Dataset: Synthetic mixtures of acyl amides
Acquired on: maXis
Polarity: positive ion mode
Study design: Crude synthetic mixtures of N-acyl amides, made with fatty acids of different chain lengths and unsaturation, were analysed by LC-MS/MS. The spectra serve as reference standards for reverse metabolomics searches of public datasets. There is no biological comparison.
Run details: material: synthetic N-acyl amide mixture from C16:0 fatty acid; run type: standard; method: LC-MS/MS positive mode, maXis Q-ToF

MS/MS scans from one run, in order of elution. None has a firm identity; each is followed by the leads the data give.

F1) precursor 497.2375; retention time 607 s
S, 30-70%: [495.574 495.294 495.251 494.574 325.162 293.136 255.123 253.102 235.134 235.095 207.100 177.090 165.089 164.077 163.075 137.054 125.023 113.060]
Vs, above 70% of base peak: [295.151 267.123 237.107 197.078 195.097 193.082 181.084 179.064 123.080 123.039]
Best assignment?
Ion formula probably C23H38NaO10+. This scan alone may not settle the call.

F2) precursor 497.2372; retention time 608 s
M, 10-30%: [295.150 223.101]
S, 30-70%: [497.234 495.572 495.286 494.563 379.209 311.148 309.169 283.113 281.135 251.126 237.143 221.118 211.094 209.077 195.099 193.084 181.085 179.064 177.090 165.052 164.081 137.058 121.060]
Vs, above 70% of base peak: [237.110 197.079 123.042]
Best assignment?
C23H38NaO10+; most likely C23H38O10 as [M+Na]+. No structure assigned. This scan alone may not settle the call.

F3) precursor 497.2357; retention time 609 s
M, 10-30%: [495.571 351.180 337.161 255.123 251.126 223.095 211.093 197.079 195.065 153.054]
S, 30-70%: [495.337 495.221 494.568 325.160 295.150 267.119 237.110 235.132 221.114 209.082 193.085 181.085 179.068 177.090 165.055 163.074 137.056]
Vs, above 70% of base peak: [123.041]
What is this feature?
Ion formula probably C23H38NaO10+.

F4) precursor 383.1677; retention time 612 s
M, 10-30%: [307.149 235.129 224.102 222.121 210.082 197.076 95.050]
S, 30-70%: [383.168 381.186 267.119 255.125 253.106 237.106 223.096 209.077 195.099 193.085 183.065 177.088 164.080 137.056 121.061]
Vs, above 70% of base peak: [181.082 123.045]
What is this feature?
C17H28NaO8+; most likely C17H28O8 as [M+Na]+. No structure assigned. This scan alone may not settle the call.

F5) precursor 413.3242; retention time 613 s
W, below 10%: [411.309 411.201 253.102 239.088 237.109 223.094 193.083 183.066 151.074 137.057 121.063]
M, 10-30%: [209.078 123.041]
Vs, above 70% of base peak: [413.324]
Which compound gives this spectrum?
Formula candidates: C22H46NaO5+ (score 0.15, explains 57%).

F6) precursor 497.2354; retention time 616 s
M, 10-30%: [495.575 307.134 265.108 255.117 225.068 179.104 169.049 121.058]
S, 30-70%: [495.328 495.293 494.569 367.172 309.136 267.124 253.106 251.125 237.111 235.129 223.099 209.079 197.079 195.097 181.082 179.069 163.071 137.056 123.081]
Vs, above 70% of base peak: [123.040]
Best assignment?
Ion formula probably C23H38NaO10+. This scan alone may not settle the call.

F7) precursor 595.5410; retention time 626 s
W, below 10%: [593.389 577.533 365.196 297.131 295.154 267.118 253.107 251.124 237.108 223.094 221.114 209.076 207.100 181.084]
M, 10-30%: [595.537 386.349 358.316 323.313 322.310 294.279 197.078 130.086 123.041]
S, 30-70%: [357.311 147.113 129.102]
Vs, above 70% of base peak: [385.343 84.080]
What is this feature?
Tentatively 6-(hexadecanoylamino)-2-(tetradecanoylamino)hexanoic acid, CCCCCCCCCCCCCCCC(=O)NCCCCC(NC(=O)CCCCCCCCCCCCC)C(=O)O or a related isomer (C36H70N2O4, [M+H]+).
Candidates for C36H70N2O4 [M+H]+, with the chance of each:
- 6-(hexadecanoylamino)-2-(tetradecanoylamino)hexanoic acid, CCCCCCCCCCCCCCCC(=O)NCCCCC(NC(=O)CCCCCCCCCCCCC)C(=O)O: 0.23
- 2-(hexadecanoylamino)-6-(tetradecanoylamino)hexanoic acid, CCCCCCCCCCCCCCCC(=O)NC(CCCCNC(=O)CCCCCCCCCCCCC)C(=O)O: 0.20
- none of these: 0.57

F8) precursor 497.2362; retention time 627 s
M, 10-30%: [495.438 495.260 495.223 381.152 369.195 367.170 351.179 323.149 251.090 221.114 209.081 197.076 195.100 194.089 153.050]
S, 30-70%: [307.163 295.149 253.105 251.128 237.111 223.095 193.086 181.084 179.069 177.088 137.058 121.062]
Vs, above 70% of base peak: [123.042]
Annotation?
Ion formula probably C23H38NaO10+.

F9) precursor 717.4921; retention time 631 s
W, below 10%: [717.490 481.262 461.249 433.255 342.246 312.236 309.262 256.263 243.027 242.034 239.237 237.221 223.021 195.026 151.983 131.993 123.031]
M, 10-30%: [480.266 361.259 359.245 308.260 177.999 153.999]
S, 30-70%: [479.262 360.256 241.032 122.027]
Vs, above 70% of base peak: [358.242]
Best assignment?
Assigned ions: 360.256 C19H38NO3S+, 177.999 C5H8NO2S2+, 122.027 C3H8NO2S+. Tentatively CCCCCCCCCCCCCCCC(=O)NC(CSSCC(NC(=O)CCCCCCCCCCCCCCC)C(=O)O)C(=O)O or a related isomer (C38H72N2O6S2, [M+H]+). Likely class: Carboxylic acids and derivatives.
Candidates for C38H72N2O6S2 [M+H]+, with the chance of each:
- CCCCCCCCCCCCCCCC(=O)NC(CSSCC(NC(=O)CCCCCCCCCCCCCCC)C(=O)O)C(=O)O: 0.51
- CCCCCCCCCCCCCCCC(=O)N(C(=O)CCCCCCCCCCCCCCC)C(CSSCC(N)C(=O)O)C(=O)O: 0.12
- CCCCCCCCCCCCCCCC(=O)OC(=O)C(N)CSSCC(N)C(=O)OC(=O)CCCCCCCCCCCCCCC: 0.07
- none of these: 0.30

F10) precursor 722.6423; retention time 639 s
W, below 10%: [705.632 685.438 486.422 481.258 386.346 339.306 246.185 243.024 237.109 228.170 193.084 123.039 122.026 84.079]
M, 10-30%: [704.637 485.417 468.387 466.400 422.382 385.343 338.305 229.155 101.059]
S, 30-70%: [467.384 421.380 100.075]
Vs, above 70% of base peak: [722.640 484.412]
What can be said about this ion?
Small ions: 100.075 C5H10NO+. Formula candidates: C46H85NNaO3+ (score 0.57, explains 62%). If right, neutral C46H85NO3, [M+Na]+.

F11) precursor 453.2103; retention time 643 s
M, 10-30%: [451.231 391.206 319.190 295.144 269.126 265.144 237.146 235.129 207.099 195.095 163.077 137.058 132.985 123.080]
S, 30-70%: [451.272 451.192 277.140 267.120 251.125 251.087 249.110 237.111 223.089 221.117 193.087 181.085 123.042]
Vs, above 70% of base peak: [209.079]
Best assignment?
Fragments: 251.125 C12H20NaO4+, 181.085 C10H13O3+, 123.042 C5H8NaO2+. Ion formula probably C21H34NaO9+.

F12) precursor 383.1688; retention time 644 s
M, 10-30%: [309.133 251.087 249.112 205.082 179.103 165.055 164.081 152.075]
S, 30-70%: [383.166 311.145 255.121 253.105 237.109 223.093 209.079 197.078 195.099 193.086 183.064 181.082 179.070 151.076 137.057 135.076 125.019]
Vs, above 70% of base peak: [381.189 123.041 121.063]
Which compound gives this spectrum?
C17H28NaO8+; most likely C17H28O8 as [M+Na]+. No structure assigned. This scan alone may not settle the call.

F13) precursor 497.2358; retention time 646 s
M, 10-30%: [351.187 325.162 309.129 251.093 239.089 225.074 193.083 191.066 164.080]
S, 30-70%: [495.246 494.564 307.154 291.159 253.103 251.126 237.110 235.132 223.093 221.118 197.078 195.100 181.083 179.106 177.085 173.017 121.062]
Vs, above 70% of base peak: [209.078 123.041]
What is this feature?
C23H38NaO10+; most likely C23H38O10 as [M+Na]+. No structure assigned. This scan alone may not settle the call.

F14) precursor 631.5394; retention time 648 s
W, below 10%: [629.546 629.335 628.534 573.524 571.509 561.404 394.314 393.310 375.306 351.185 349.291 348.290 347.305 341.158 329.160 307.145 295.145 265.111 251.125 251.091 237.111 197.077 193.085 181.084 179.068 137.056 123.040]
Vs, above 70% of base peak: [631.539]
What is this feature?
C37H72N2NaO4+; most likely C37H72N2O4 as [M+Na]+. No structure assigned. This ion alone may not settle the call.

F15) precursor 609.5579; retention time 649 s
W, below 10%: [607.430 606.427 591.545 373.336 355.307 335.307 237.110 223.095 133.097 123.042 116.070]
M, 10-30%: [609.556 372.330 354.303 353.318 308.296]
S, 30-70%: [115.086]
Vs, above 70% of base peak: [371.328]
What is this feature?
Fragment formulas: 371.328 C21H43N2O3+, 133.097 C5H13N2O2+, 116.070 C5H10NO2+, 115.086 C5H11N2O+. C37H73N2O4+; most likely C37H72N2O4 as [M+H]+. No structure assigned. Likely class: Carboxylic acids and derivatives.
Candidates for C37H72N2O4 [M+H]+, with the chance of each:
- 2,5-bis(hexadecanoylamino)pentanoic acid, CCCCCCCCCCCCCCCC(=O)NCCCC(NC(=O)CCCCCCCCCCCCCCC)C(=O)O: 0.40
- 2-(hexadecanoylamino)-3-(octadecanoylamino)propanoic acid, CCCCCCCCCCCCCCCCCC(=O)NCC(NC(=O)CCCCCCCCCCCCCCC)C(=O)O: 0.04
- none of these: 0.56

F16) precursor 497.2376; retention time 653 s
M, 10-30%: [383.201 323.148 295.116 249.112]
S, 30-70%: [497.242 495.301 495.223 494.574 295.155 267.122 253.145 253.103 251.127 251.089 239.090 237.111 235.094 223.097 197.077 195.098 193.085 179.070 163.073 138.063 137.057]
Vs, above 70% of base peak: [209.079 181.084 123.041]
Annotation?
C23H38NaO10+; most likely C23H38O10 as [M+Na]+. No structure assigned. This scan alone may not settle the call.

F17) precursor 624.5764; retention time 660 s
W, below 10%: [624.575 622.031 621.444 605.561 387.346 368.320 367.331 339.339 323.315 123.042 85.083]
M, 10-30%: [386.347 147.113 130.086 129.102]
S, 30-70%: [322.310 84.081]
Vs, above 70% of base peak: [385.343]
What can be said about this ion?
Small ions: 147.113 C6H15N2O2+, 130.086 C6H12NO2+, 129.102 C6H13N2O+, 84.081 C5H10N+.

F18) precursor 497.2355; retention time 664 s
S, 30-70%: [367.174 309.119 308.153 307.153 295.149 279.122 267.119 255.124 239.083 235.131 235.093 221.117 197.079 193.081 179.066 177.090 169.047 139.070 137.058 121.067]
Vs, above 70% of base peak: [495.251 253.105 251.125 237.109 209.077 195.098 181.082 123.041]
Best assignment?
Ion formula probably C23H38NaO10+. This scan alone may not settle the call.

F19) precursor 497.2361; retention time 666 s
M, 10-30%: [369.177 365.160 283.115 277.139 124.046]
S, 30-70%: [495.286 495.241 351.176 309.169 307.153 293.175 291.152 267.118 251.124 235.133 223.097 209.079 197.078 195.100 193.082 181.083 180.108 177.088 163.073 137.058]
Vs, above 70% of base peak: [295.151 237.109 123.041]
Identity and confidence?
Losses from the precursor: C6H10O4 to 351.176. C23H38NaO10+; most likely C23H38O10 as [M+Na]+. No structure assigned. This scan alone may not settle the call.
